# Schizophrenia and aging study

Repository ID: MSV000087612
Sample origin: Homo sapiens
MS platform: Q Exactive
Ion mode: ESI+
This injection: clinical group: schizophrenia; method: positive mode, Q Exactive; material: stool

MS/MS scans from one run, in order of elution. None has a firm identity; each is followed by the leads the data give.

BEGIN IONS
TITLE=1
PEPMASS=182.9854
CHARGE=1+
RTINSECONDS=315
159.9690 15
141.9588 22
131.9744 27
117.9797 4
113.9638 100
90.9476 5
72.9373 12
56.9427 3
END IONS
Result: Reads as inorganic or metal-containing ion. (p = 0.80)

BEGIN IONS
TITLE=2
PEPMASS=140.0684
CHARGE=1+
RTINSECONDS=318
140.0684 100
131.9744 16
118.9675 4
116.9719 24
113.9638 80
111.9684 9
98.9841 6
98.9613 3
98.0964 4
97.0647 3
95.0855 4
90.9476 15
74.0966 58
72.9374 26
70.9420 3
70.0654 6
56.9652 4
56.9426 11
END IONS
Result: Low-mass fragments fit 70.0654 C4H8N+.

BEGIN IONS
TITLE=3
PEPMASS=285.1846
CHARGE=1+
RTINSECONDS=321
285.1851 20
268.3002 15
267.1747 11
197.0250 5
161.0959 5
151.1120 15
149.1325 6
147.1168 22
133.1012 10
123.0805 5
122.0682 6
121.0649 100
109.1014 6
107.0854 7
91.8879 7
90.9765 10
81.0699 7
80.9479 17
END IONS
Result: Likely Androsta-1,4-Dien-3,17-Dione, CC12C=CC(=O)C=C1CCC1C2CCC2(C)C(=O)CCC12 (C19H24O2, [M+H]+). Class: Steroids and steroid derivatives. (p = 0.70).
Fragment ions: 81.0699 C6H9+; 107.0854 C8H11+ (loss of C11H14O2); 109.1014 C8H13+ (loss of C11H12O2); 121.0649 C8H9O+ (loss of C11H16O); 123.0805 C8H11O+ (loss of C11H14O); 133.1012 C10H13+ (loss of C9H12O2); 147.1168 C11H15+ (loss of C8H10O2); 149.1325 C11H17+ (loss of C8H8O2); 151.1120 C10H15O+ (loss of C9H10O); 161.0959 C11H13O+ (loss of C8H12O); 267.1747 C19H23O+ (loss of H2O); 285.1851 precursor
Ranked candidates for C19H24O2 [M+H]+: 0.70 Androsta-1,4-Dien-3,17-Dione, CC12C=CC(=O)C=C1CCC1C2CCC2(C)C(=O)CCC12; 0.10 CC12CCC3C(CCC4=CC(=O)C=CC43C)C1CC(=O)C2; 0.20 not listed

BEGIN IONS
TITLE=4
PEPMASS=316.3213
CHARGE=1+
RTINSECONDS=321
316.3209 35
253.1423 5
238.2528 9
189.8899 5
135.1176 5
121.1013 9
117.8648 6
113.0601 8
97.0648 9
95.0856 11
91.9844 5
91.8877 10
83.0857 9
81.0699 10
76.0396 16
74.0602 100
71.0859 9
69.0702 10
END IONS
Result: Tentative composition C19H42NO2+. The call may need more than this one scan. (p = 0.65).
Fragment ions: 69.0702 C5H9+; 71.0859 C5H11+; 81.0699 C6H9+; 83.0857 C6H11+; 95.0856 C7H11+; 97.0648 C6H9O+; 121.1013 C9H13+ (loss of C10H29NO2); 135.1176 C10H15+ (loss of C9H27NO2); 238.2528 C16H32N+ (loss of C3H10O2); 316.3209 precursor

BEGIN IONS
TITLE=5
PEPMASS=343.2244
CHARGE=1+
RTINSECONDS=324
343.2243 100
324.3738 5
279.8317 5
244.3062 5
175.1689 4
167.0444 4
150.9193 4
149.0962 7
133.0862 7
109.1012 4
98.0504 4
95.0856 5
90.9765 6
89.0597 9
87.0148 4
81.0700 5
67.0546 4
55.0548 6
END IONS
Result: Tentative composition C20H32NaO3+. This scan alone may not settle the call. (p = 0.69).
Fragment ions: 55.0548 C4H7+; 67.0546 C5H7+; 81.0700 C6H9+; 95.0856 C7H11+; 109.1012 C8H13+; 149.0962 C10H13O+ (loss of C10H19NaO2); 175.1689 C10H23O2+ (loss of C10H9NaO); 343.2243 precursor

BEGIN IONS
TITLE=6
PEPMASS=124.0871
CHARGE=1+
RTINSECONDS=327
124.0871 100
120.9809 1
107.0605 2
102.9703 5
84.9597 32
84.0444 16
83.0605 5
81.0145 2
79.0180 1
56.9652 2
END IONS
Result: Tentative composition C6H10N3+. The call may need more than this one scan.

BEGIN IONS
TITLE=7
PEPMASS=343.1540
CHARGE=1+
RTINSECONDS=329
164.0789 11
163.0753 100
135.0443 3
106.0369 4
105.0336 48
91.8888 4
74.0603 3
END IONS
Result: Tentatively Di(propylene glycol) dibenzoate, CC(COCC(C)OC(=O)c1ccccc1)OC(=O)c1ccccc1 (C20H22O5, [M+H]+). (p = 0.60).
Fragment ions: 105.0336 C7H5O+; 163.0753 C10H11O2+ (loss of C10H12O3)
Ranked candidates for C20H22O5 [M+H]+: 0.60 Di(propylene glycol) dibenzoate, CC(COCC(C)OC(=O)c1ccccc1)OC(=O)c1ccccc1; 0.11 2-(2-benzoyloxypropoxy)propyl benzoate, CC(COC(=O)c1ccccc1)OCC(C)OC(=O)c1ccccc1; 0.10 3-(3-benzoyloxypropoxy)propyl benzoate, O=C(OCCCOCCCOC(=O)c1ccccc1)c1ccccc1; 0.09 2-(1-benzoyloxypropan-2-yloxy)propyl benzoate, CC(COC(=O)c1ccccc1)OC(C)COC(=O)c1ccccc1; 0.10 not listed

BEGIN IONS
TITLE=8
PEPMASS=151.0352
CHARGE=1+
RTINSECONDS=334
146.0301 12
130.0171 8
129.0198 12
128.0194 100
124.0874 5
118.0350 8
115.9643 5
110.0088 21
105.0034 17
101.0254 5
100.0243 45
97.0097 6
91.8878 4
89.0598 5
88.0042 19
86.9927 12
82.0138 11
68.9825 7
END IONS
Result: Reads as magnesium adduct ion (MgC5H7N2O2+). (p = 0.79)

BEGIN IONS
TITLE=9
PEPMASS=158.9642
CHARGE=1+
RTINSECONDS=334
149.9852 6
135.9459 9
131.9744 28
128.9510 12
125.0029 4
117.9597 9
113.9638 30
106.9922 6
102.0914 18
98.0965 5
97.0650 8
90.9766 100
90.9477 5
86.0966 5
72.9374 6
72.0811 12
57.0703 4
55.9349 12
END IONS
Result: Reads as inorganic or metal-containing ion. This scan alone may not settle the call. (p = 0.78)

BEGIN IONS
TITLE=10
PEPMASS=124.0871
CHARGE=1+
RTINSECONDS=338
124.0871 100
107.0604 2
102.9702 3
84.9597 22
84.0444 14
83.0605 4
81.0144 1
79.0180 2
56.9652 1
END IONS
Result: Tentative composition C6H10N3+. The call may need more than this one scan.

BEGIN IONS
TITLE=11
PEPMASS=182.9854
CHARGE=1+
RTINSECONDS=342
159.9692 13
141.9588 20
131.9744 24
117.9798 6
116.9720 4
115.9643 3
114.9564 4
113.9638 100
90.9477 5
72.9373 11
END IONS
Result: Reads as inorganic or metal-containing ion. (p = 0.80)

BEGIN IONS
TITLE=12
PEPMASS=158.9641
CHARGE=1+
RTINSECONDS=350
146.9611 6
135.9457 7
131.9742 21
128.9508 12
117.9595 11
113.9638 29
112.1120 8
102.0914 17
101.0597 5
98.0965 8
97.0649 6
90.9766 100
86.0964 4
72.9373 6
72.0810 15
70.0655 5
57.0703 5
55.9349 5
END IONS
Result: Reads as inorganic or metal-containing ion. This scan alone may not settle the call. (p = 0.78)

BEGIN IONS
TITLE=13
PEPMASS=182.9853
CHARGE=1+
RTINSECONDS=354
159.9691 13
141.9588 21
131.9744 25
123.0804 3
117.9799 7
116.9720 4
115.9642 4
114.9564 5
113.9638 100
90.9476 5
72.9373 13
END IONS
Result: Reads as inorganic or metal-containing ion. (p = 0.80)

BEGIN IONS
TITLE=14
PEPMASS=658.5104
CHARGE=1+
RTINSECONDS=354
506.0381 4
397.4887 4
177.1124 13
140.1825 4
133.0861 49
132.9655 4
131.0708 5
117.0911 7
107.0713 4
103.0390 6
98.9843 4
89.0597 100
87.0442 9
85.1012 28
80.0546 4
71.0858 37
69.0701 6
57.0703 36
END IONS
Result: Tentatively C13-Alcohol-10-ethoxylate, CCCCCCCCCCCCCOCCOCCOCCOCCOCCOCCOCCOCCOCCOCCO or a related isomer (C33H68O11, [M+NH4]+). (p = 0.52).
Fragment ions: 57.0703 C4H9+; 69.0701 C5H9+; 71.0858 C5H11+; 85.1012 C6H13+; 87.0442 C4H7O2+; 89.0597 C4H9O2+; 103.0390 C4H7O3+; 117.0911 C6H13O2+; 131.0708 C6H11O3+; 133.0861 C6H13O3+; 177.1124 C8H17O4+
Ranked candidates for C33H68O11 [M+NH4]+: 0.38 C13-Alcohol-10-ethoxylate, CCCCCCCCCCCCCOCCOCCOCCOCCOCCOCCOCCOCCOCCOCCO; 0.04 CC(C)CCCCCCCCCCOCCOCCOCCOCCOCCOCCOCCOCCOCCOCCO; 0.58 not listed

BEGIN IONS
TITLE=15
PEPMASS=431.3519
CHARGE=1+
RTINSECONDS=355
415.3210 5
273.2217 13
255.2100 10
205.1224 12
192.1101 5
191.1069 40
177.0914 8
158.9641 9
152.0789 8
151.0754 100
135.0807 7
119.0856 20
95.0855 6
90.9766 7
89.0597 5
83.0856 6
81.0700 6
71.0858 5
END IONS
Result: Ion C28H47O3+, likely [M+H]+ of C28H46O3; structure open. (p = 0.72).
Fragment ions: 71.0858 C5H11+; 81.0700 C6H9+; 83.0856 C6H11+; 95.0855 C7H11+; 119.0856 C9H11+; 135.0807 C9H11O+; 151.0754 C9H11O2+; 177.0914 C11H13O2+; 191.1069 C12H15O2+; 205.1224 C13H17O2+; 255.2100 C19H27+ (loss of C9H20O3); 273.2217 C19H29O+ (loss of C9H18O2); 415.3210 C27H43O3+ (loss of CH4)

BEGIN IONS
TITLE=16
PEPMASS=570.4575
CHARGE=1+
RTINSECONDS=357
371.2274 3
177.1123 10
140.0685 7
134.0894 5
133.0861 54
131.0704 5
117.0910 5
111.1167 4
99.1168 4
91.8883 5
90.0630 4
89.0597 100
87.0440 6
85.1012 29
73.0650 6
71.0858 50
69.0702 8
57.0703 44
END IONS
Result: Tentatively CCCCCCCCCCCCCOCCOCCOCCOCCOCCOCCOCCOCCO or a related isomer (C29H60O9, [M+NH4]+). (p = 0.52).
Fragment ions: 57.0703 C4H9+; 69.0702 C5H9+; 71.0858 C5H11+; 73.0650 C4H9O+; 85.1012 C6H13+; 87.0440 C4H7O2+; 89.0597 C4H9O2+; 117.0910 C6H13O2+; 131.0704 C6H11O3+; 133.0861 C6H13O3+; 177.1123 C8H17O4+
Ranked candidates for C29H60O9 [M+NH4]+: 0.41 CCCCCCCCCCCCCOCCOCCOCCOCCOCCOCCOCCOCCO; 0.10 CC(C)CCCCCCCCCCOCCOCCOCCOCCOCCOCCOCCOCCO; 0.49 not listed

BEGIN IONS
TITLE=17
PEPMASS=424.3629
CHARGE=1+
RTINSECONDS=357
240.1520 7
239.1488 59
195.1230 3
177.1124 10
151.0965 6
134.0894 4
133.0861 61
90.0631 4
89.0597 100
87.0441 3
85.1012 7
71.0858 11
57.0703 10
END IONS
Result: [M+NH4]+ of C22H46O6; probably Laureth-5, CCCCCCCCCCCCOCCOCCOCCOCCOCCO or a near isomer. (p = 0.78).
Fragment ions: 57.0703 C4H9+; 71.0858 C5H11+; 85.1012 C6H13+; 151.0965 C6H15O4+; 239.1488 C10H23O6+ (loss of C12H27N)
Ranked candidates for C22H46O6 [M+NH4]+: 0.49 Laureth-5, CCCCCCCCCCCCOCCOCCOCCOCCOCCO; 0.17 CCCCCCCCCCC(C)OCCOCCOCCOCCOCCO; 0.09 CCCCCCCCCC(CC)OCCOCCOCCOCCOCCO; 0.04 CCCCCCCC(CCCC)OCCOCCOCCOCCOCCO; 0.21 not listed

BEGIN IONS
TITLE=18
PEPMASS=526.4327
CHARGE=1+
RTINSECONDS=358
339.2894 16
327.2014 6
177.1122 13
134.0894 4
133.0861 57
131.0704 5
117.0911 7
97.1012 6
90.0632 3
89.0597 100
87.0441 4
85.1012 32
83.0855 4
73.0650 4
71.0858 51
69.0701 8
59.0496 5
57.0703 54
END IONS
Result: Tentatively CCCCCCCCCCCCCOCCOCCOCCOCCOCCOCCOCCO or a related isomer (C27H56O8, [M+NH4]+). (p = 0.67).
Fragment ions: 57.0703 C4H9+; 59.0496 C3H7O+; 69.0701 C5H9+; 71.0858 C5H11+; 83.0855 C6H11+; 85.1012 C6H13+; 87.0441 C4H7O2+; 97.1012 C7H13+; 117.0911 C6H13O2+; 131.0704 C6H11O3+; 327.2014 C14H31O8+ (loss of C13H29N)
Ranked candidates for C27H56O8 [M+NH4]+: 0.67 CCCCCCCCCCCCCOCCOCCOCCOCCOCCOCCOCCO; 0.04 CC(C)CCCCCCCCCCOCCOCCOCCOCCOCCOCCOCCO; 0.29 not listed

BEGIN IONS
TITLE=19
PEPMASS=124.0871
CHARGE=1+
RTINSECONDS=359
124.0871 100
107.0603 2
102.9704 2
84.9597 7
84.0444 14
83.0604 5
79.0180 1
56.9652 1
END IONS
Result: Tentative composition C6H10N3+.

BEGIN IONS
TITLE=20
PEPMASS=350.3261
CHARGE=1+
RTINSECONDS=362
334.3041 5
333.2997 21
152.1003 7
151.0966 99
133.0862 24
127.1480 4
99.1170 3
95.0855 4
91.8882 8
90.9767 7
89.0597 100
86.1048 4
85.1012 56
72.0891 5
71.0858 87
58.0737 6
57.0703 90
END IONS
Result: Tentatively 2-[2-(2-tridecoxyethoxy)ethoxy]ethanol, CCCCCCCCCCCCCOCCOCCOCCO or a related isomer (C19H40O4, [M+NH4]+). Class: Organooxygen compounds. (p = 0.58).
Fragment ions: 57.0703 C4H9+; 71.0858 C5H11+; 85.1012 C6H13+; 151.0966 C6H15O4+ (loss of C13H29N); 333.2997 C19H41O4+ (loss of NH3)
Ranked candidates for C19H40O4 [M+NH4]+: 0.58 2-[2-(2-tridecoxyethoxy)ethoxy]ethanol, CCCCCCCCCCCCCOCCOCCOCCO; 0.07 2-[2-[2-(11-methyldodecoxy)ethoxy]ethoxy]ethanol, CC(C)CCCCCCCCCCOCCOCCOCCO; 0.35 not listed

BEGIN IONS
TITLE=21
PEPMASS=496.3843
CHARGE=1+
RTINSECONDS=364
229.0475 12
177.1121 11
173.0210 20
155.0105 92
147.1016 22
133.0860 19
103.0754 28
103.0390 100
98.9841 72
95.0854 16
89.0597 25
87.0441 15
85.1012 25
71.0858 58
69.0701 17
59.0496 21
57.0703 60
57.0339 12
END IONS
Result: Ion C25H54NO8+, likely [M+NH4]+ of C25H50O8; structure open. (p = 0.80).
Fragment ions: 57.0339 C3H5O+; 57.0703 C4H9+; 59.0496 C3H7O+; 69.0701 C5H9+; 71.0858 C5H11+; 85.1012 C6H13+; 87.0441 C4H7O2+; 89.0597 C4H9O2+; 95.0854 C7H11+; 103.0390 C4H7O3+; 103.0754 C5H11O2+; 133.0860 C6H13O3+; 147.1016 C7H15O3+; 177.1121 C8H17O4+
Ranked candidates for C25H50O8 [M+NH4]+: 0.11 CCCCCCCCCCCCCOCCOCCOCCOCCOCCOCC(=O)O; 0.07 CCCCCCCCCCCCCOC(=O)COCCOCCOCCOCCOCCO (in silico); 0.82 not listed

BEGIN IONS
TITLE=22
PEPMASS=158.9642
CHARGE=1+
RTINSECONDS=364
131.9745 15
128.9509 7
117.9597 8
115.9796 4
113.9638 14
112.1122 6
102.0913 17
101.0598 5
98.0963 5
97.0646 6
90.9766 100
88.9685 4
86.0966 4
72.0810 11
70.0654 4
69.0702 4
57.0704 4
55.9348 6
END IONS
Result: Reads as inorganic or metal-containing ion. This scan alone may not settle the call. (p = 0.78)

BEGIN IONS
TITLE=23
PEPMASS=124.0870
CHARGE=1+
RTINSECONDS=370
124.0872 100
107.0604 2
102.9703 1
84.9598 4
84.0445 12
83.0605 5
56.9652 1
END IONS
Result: Tentative composition C6H10N3+.

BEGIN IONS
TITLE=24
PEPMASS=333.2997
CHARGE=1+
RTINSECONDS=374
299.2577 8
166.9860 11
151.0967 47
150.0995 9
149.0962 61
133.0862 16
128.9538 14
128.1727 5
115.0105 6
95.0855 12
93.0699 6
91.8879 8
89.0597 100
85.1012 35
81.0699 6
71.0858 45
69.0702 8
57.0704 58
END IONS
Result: Tentatively 2-[2-(2-tridecoxyethoxy)ethoxy]ethanol, CCCCCCCCCCCCCOCCOCCOCCO or a related isomer (C19H40O4, [M+H]+). (p = 0.61).
Fragment ions: 57.0704 C4H9+; 69.0702 C5H9+; 71.0858 C5H11+; 81.0699 C6H9+; 85.1012 C6H13+; 93.0699 C7H9+; 95.0855 C7H11+; 151.0967 C6H15O4+ (loss of C13H26); 299.2577 C18H35O3+ (loss of CH6O)
Ranked candidates for C19H40O4 [M+H]+: 0.61 2-[2-(2-tridecoxyethoxy)ethoxy]ethanol, CCCCCCCCCCCCCOCCOCCOCCO; 0.04 2-[2-[2-(11-methyldodecoxy)ethoxy]ethoxy]ethanol, CC(C)CCCCCCCCCCOCCOCCOCCO; 0.35 not listed

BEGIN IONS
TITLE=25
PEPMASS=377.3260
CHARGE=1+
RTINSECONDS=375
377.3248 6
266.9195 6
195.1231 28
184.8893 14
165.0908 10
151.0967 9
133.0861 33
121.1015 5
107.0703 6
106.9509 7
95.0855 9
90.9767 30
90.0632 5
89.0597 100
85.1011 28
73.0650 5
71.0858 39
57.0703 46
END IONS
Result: Tentatively 2-[2-[2-(2-tridecoxyethoxy)ethoxy]ethoxy]ethanol, CCCCCCCCCCCCCOCCOCCOCCOCCO or a related isomer (C21H44O5, [M+H]+). (p = 0.56).
Fragment ions: 57.0703 C4H9+; 71.0858 C5H11+; 73.0650 C4H9O+; 85.1011 C6H13+; 95.0855 C7H11+; 107.0703 C4H11O3+; 121.1015 C9H13+; 151.0967 C6H15O4+; 195.1231 C8H19O5+ (loss of C13H26); 377.3248 precursor
Ranked candidates for C21H44O5 [M+H]+: 0.56 2-[2-[2-(2-tridecoxyethoxy)ethoxy]ethoxy]ethanol, CCCCCCCCCCCCCOCCOCCOCCOCCO; 0.44 not listed
